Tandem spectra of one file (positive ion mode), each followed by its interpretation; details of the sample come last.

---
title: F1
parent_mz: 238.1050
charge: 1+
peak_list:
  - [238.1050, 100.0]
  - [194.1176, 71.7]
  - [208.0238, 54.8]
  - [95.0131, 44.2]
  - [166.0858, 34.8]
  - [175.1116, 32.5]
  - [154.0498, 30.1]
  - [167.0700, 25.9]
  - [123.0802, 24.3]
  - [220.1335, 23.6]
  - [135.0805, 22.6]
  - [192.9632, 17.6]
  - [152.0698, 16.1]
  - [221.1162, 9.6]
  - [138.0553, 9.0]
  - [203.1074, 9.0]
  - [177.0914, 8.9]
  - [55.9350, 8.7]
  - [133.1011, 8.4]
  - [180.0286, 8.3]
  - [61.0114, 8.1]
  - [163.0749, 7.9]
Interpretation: Unknown. Observed at 103 s.

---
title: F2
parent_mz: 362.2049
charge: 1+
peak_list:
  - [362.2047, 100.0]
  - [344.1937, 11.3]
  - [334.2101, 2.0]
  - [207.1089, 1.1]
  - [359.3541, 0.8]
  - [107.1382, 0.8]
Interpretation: Not annotated. Observed at 94 s.

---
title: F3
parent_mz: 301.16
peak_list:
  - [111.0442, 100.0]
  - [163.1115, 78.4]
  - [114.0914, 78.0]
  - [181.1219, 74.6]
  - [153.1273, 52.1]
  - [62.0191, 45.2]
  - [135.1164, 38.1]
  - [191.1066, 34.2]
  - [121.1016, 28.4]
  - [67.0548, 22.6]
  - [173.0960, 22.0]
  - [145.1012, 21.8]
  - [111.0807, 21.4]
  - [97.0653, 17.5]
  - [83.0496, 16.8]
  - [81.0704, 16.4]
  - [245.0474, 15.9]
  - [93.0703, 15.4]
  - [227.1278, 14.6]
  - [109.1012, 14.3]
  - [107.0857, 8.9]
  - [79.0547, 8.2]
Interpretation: Small ions: 114.0914 C6H12NO+, 111.0807 C7H11O+, 111.0442 C6H7O2+, 109.1012 C8H13+, 107.0857 C8H11+, 97.0653 C6H9O+, 93.0703 C7H9+, 83.0496 C5H7O+, 81.0704 C6H9+, 79.0547 C6H7+, 67.0548 C5H7+. Observed at 149 s.

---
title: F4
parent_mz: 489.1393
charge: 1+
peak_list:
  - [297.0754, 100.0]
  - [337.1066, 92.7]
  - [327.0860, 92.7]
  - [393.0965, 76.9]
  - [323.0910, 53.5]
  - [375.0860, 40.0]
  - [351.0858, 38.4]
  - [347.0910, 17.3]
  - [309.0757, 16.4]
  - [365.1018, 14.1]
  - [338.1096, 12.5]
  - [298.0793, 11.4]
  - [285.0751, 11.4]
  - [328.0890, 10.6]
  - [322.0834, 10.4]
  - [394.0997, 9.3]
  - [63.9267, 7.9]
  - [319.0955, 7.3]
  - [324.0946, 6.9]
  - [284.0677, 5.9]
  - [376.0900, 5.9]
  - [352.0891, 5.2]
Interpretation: Unassigned. Observed at 153 s.

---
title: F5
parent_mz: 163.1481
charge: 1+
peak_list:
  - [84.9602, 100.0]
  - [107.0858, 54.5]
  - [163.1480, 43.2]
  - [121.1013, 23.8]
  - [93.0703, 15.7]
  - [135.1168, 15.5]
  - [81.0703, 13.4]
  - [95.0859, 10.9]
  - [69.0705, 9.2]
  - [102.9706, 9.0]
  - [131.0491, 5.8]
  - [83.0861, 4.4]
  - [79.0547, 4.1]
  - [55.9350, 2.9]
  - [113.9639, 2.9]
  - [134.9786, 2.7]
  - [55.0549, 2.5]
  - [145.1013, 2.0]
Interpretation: Small ions: 107.0858 C8H11+, 95.0859 C7H11+, 93.0703 C7H9+, 81.0703 C6H9+, 69.0705 C5H9+. Observed at 118 s.

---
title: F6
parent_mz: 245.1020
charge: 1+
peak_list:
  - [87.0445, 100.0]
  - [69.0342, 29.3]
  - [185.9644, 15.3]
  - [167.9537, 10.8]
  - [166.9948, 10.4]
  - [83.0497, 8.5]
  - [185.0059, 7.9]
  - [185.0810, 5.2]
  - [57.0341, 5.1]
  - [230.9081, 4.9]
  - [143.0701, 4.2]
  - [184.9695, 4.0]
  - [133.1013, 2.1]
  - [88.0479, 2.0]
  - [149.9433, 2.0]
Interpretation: Small ions: 87.0445 C4H7O2+, 83.0497 C5H7O+, 69.0342 C4H5O+, 57.0341 C3H5O+. Observed at 124 s.

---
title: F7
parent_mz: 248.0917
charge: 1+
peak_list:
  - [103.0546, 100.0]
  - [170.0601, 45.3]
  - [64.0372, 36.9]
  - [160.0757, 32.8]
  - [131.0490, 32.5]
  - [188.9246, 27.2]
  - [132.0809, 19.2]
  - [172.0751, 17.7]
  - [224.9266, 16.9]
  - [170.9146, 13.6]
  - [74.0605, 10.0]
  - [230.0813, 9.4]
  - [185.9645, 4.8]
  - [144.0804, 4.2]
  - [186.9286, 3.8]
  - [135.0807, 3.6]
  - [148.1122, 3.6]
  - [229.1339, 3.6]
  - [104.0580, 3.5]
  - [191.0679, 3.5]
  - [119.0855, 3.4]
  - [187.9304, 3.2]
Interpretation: Small ions: 132.0809 C9H10N+, 103.0546 C8H7+, 74.0605 C3H8NO+. Observed at 114 s.

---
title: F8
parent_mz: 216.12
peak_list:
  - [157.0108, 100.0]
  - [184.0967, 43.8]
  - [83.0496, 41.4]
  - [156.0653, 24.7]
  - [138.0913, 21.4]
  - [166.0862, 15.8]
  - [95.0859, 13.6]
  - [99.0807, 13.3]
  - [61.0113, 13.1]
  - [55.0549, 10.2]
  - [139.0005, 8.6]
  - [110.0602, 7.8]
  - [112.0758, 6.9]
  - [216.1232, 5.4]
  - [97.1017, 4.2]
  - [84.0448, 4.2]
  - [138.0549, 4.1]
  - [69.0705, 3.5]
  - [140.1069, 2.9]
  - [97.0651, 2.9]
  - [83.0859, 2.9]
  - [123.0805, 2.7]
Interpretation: No confident match or formula. Observed at 106 s.

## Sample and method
Species: Euphorbiaceae
Instrument: Q-Exactive Plus
Preparation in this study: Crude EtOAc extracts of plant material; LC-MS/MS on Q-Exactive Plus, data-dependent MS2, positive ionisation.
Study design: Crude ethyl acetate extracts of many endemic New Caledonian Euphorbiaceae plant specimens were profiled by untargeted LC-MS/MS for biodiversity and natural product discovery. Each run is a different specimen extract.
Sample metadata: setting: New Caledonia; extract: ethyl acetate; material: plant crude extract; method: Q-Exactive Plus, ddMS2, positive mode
Title: New Caledonian Euphorbiaceae part2
MassIVE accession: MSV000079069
